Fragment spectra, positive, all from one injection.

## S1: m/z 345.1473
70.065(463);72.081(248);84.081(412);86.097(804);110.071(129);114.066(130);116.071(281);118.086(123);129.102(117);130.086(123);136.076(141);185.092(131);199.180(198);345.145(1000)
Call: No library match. No confident formula. Low-mass fragments fit 118.086 C5H12NO2+, 116.071 C5H10NO2+, 86.097 C5H12N+, 84.081 C5H10N+, 72.081 C4H10N+, 70.065 C4H8N+. Retention 93 s.

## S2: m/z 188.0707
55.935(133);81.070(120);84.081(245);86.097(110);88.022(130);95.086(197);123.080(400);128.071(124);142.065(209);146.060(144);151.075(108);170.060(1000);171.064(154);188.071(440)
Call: Ion formula C11H10NO2+; adduct and structure open. Retention 90 s.

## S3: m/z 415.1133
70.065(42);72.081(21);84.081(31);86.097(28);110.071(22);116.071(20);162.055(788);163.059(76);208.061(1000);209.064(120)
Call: Tentative composition C20H19N2O8+. Confidence 0.71. Retention 90 s.
Annotated peaks: 70.065 C4H8N+ | 162.055 C9H8NO2+ | 208.061 C10H10NO4+

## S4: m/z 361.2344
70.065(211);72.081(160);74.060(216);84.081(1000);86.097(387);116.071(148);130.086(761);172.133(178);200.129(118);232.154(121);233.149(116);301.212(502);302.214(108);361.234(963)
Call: Likely formula C17H32N2O6 ([M+H]+, ion C17H33N2O6+). Confidence 0.76. Retention 94 s.
Annotated peaks: 70.065 C4H8N+ | 72.081 C4H10N+ | 74.060 C3H8NO+ | 84.081 C5H10N+ | 86.097 C5H12N+ | 116.071 C5H10NO2+ | 130.086 C6H12NO2+ | 172.133 C9H18NO2+ (loss of C8H15NO4) | 200.129 C10H18NO3+ (loss of C7H15NO3) | 232.154 C11H22NO4+ (loss of C6H11NO2) | 233.149 C10H21N2O4+ (loss of C7H12O2) | 301.212 C15H29N2O4+ (loss of C2H4O2) | 361.234 C17H33N2O6+ (precursor)

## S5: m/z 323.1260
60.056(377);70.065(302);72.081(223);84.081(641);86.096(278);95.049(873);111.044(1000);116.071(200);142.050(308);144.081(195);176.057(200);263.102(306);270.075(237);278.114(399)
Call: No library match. No confident formula. Low-mass fragments fit 144.081 C10H10N+, 142.050 C6H8NO3+, 116.071 C5H10NO2+, 86.096 C5H12N+, 84.081 C5H10N+, 72.081 C4H10N+, 70.065 C4H8N+. Retention 90 s.

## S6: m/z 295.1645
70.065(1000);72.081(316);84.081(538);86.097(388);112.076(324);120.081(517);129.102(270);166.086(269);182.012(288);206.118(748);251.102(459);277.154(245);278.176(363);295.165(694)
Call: Tentative composition C15H23N2O4+. Confidence 0.58. Retention 92 s.
Chance of each structure for C15H22N2O4 [M+H]+: 2-(6-aminohexanoylamino)-3-(4-hydroxyphenyl)propanoic acid, NCCCCCC(=O)NC(Cc1ccc(O)cc1)C(=O)O 11% | NCCCCC(NC(=O)CCc1ccc(O)cc1)C(=O)O (in silico) 7% | none of these 82%
Annotated peaks: 70.065 C4H8N+ | 72.081 C4H10N+ | 84.081 C5H10N+ | 86.097 C5H12N+ | 112.076 C6H10NO+ (loss of C9H13NO3) | 120.081 C8H10N+ (loss of C7H13NO4) | 129.102 C6H13N2O+ (loss of C9H10O3) | 166.086 C9H12NO2+ (loss of C6H11NO2) | 206.118 C12H16NO2+ (loss of C3H7NO2) | 251.102 C12H15N2O4+ (loss of C3H8) | 277.154 C15H21N2O3+ (loss of H2O) | 295.165 C15H23N2O4+ (precursor)

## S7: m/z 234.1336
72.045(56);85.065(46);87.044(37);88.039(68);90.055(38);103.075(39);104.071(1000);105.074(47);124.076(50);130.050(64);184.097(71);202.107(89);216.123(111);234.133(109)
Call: [M+H]+ of C10H19NO5; best candidate, uncertain: Methyl pantothenate, COC(=O)CCNC(=O)C(O)C(C)(C)CO. Class: Carboxylic acids and derivatives. Confidence 0.65. Retention 92 s.
Chance of each structure for C10H19NO5 [M+H]+: Methyl pantothenate, COC(=O)CCNC(=O)C(O)C(C)(C)CO 65% | none of these 35%
Annotated peaks: 72.045 C3H6NO+ (loss of C7H14O4) | 85.065 C5H9O+ (loss of C5H11NO4) | 88.039 C3H6NO2+ (loss of C7H14O3) | 104.071 C4H10NO2+ (loss of C6H10O3) | 124.076 C7H10NO+ (loss of C3H10O4) | 130.050 C5H8NO3+ (loss of C5H12O2) | 184.097 C9H14NO3+ (loss of CH6O2) | 202.107 C9H16NO4+ (loss of CH4O) | 216.123 C10H18NO4+ (loss of H2O) | 234.133 C10H20NO5+ (precursor)

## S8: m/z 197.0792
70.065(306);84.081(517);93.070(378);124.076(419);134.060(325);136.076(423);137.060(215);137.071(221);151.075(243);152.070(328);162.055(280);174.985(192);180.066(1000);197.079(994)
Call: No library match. No confident formula. Low-mass fragments fit 93.070 C7H9+. Retention 91 s.

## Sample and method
Source: Mus musculus
Instrument: Q Exactive
Study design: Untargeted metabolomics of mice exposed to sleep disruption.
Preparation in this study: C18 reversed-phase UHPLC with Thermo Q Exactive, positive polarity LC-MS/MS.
Strain: C57BL/6N
Treatment: sleep disruption (group not specified)
Method: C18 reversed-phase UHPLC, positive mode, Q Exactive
Title: ONR MouseStudy
Tags: Sleep disruption
